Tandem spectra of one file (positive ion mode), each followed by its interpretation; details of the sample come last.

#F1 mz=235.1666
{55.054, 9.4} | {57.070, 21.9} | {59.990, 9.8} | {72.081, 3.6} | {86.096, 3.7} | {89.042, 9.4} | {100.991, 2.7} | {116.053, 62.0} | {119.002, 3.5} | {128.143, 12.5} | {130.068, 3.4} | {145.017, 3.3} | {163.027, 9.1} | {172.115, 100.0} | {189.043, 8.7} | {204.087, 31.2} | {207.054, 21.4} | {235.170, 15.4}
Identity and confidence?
Ion formula C13H24NaO2+; adduct and structure open. Another ion of the same compound would help confirm this. Some main peaks are unassigned, so the spectrum may be mixed. Elutes at 816 s.

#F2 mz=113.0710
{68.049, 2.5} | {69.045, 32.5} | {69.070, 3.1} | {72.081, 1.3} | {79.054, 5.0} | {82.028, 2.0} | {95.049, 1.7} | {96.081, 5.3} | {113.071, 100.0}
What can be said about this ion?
[M+H]+ of C5H8N2O; best candidate, uncertain: OCCn1ccnc1. Elutes at 816 s.
Possible structures for C5H8N2O [M+H]+ (probability): OCCn1ccnc1 0.58; something else 0.42
Peak assignments: m/z 68.049 C4H6N+ (CH3NO lost); m/z 69.045 C3H5N2+ (C2H4O lost); m/z 82.028 C4H4NO+ (CH5N lost); m/z 113.071 precursor

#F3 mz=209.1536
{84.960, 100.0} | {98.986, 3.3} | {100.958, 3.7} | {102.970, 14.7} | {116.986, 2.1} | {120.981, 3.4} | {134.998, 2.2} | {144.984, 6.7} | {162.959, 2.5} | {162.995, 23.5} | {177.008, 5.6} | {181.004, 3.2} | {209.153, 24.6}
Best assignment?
Ion formula probably C13H21O2+. This spectrum alone may not be enough to confirm it. Some main peaks are unassigned, so the spectrum may be mixed. Elutes at 815 s.

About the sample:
Species: Mus musculus
Acquired on: Q Exactive HF
Study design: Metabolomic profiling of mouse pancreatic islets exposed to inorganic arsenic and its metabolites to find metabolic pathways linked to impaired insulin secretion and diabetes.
Sample: material: pancreatic islets
Data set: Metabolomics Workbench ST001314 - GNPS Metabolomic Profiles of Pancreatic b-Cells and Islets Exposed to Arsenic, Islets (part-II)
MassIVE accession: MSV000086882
